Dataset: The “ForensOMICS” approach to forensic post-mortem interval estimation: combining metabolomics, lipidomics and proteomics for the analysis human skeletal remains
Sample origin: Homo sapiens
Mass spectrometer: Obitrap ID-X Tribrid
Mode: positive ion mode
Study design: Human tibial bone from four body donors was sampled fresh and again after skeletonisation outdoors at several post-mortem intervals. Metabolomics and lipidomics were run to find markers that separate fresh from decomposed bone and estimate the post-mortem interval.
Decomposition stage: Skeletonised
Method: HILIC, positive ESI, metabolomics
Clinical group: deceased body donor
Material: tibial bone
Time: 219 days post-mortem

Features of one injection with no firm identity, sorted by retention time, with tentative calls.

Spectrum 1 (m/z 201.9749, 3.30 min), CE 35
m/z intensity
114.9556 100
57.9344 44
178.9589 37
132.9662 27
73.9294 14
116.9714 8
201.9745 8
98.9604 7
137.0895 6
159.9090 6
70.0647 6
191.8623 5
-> Reads as inorganic or metal-containing ion. Estimated probability 0.80.

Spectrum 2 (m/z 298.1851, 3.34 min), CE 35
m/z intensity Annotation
103.0384 100 C4H7O3+
87.0436 68 C4H7O2+
253.1271 66 C10H21O7+ (loss of C2H7N)
133.0851 47 C6H13O3+
207.1219 47 C9H19O5+ (loss of C3H9NO2)
131.0700 28 C6H11O3+
239.2969 25
195.2520 24
269.8673 23
154.9119 23
59.9664 23
-> Best ion formula, uncertain: C12H28NO7+. Estimated probability 0.52.
Candidates for C12H24O7 [M+NH4]+, with the chance of each: CCOC(=O)COCCOCCOCCOCCO (20%) | COC(=O)CCOCCOCCOCCOCCO (3%) | other (77%)

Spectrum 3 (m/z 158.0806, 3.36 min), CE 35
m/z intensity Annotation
98.0595 100 C5H8NO+ (loss of C2H4O2)
70.0647 59 C4H8N+ (loss of C3H4O3)
116.0700 55 C5H10NO2+ (loss of C2H2O)
56.0491 31 C3H6N+
55.0175 28 C3H3O+
112.0751 23 C6H10NO+ (loss of CH2O2)
158.0807 12 precursor
110.9122 8
131.9818 8
-> Composition C7H12NO3+; not identified further. A better scan would help confirm this. Estimated probability 0.98.

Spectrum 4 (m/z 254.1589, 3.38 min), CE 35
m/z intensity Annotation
103.0385 100 C4H7O3+
87.0436 97 C4H7O2+
89.0592 66 C4H9O2+
197.9228 61
99.0734 57
127.9565 54
79.9053 54
-> Best ion formula, uncertain: C10H24NO6+. Estimated probability 0.83.

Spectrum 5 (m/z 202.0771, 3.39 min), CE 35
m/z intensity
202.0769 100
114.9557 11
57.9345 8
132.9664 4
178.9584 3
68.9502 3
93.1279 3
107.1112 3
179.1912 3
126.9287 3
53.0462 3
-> Reads as inorganic or metal-containing ion. Estimated probability 0.80.

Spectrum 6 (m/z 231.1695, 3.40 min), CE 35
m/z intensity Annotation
170.1535 100 C10H20NO+ (loss of CH3NO2)
173.0775 81
89.0340 80 C2H5N2O2+
85.0392 76 C3H5N2O+
130.8656 75
152.1426 67 C10H18N+ (loss of CH5NO3)
-> Best ion formula, uncertain: C11H23N2O3+. A better scan would help confirm this. Estimated probability 0.80. The spectrum may be mixed.

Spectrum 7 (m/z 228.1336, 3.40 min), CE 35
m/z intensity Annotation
70.0647 100 C4H8N+
115.0860 43 C5H11N2O+
129.1015 15 C6H13N2O+ (loss of C4H5NO2)
144.9953 5
115.0558 5
57.0696 5 C4H9+
184.8768 4
-> Ion C10H18N3O3+, likely [M+H]+ of C10H17N3O3; structure open. Class: Carboxylic acids and derivatives. Estimated probability 0.76.
Candidates for C10H17N3O3 [M+H]+, with the chance of each: 1-[(2S)-2-acetamidopropanoyl]pyrrolidine-2-carboxamide, CC(=O)NC(C)C(=O)N1CCCC1C(N)=O (in silico) (10%) | other (90%)

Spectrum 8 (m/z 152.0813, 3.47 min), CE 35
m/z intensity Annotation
152.0812 100 precursor
95.0599 81 C5H7N2+ (loss of C2H3NO)
82.0647 45 C5H8N+ (loss of C2H2N2O)
96.0439 24 C5H6NO+ (loss of C2H4N2)
68.0492 7 C4H6N+ (loss of C3H4N2O)
55.0539 6 C4H7+ (loss of C3H3N3O)
106.0648 6
94.0652 5 C6H8N+ (loss of CH2N2O)
135.0909 5
55.0554 5
78.0334 5 C5H4N+ (loss of C2H6N2O)
78.0844 5
123.0916 5
127.9278 4
140.0963 4
134.1461 4
55.0244 4
110.0586 4 C6H8NO+ (loss of CH2N2)
140.1606 4
-> Ion C7H10N3O+, likely [M+H]+ of C7H9N3O; structure open. Estimated probability 0.73.

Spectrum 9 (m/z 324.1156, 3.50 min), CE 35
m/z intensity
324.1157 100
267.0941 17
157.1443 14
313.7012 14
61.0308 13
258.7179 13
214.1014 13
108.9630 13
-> Tentatively Glypromate, NCC(=O)N1CCCC1C(=O)NC(CCC(=O)O)C(=O)O or a related isomer (C12H19N3O6, [M+Na]+).

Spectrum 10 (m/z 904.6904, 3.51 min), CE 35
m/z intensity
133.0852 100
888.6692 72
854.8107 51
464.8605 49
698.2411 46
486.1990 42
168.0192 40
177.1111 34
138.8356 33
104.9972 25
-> Best ion formula, uncertain: C46H98NO15+. A better scan would help confirm this.

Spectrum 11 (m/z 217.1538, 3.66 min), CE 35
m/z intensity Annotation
89.0340 100 C2H5N2O2+
156.1378 91 C9H18NO+ (loss of CH3NO2)
55.0539 88 C4H7+
61.0392 86
155.0697 66
80.0280 62
174.9620 58
183.1763 58
69.8942 54
130.0903 54
-> Composition C10H21N2O3+; not identified further. A better scan would help confirm this. Estimated probability 0.95.

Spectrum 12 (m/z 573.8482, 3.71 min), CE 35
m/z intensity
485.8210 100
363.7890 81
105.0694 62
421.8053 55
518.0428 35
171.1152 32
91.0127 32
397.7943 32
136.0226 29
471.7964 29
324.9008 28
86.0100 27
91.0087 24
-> Reads as inorganic or metal-containing ion. A better scan would help confirm this. Estimated probability 0.78.

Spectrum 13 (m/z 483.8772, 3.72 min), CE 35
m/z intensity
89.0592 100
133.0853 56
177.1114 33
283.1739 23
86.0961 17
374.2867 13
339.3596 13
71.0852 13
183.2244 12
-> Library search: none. No confident formula. The spectrum may be mixed.

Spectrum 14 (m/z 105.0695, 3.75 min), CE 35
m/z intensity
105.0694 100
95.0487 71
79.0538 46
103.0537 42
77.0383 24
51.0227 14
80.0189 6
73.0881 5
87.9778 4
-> Composition C8H9+; not identified further.

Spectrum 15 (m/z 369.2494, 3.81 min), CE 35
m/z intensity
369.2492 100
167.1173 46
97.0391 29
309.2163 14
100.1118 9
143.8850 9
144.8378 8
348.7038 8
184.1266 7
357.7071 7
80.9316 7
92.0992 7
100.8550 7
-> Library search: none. No confident formula.

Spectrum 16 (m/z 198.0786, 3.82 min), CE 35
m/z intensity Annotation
118.1221 100 C6H16NO+ (loss of SO3)
100.1116 84 C6H14N+ (loss of H2O4S)
198.0786 54 precursor
91.0537 30
85.0881 23
59.0487 20 C3H7O+
60.0805 18 C3H10N+
58.0647 11 C3H8N+
70.0648 9 C4H8N+
115.8718 8
-> Best ion formula, uncertain: C6H16NO4S+. Class: Organic sulfuric acids and derivatives. Estimated probability 0.83.
Candidates for C6H16NO4S [M]+, with the chance of each: CC(C[N+](C)(C)C)OS(=O)(=O)O (in silico) (21%) | other (79%)
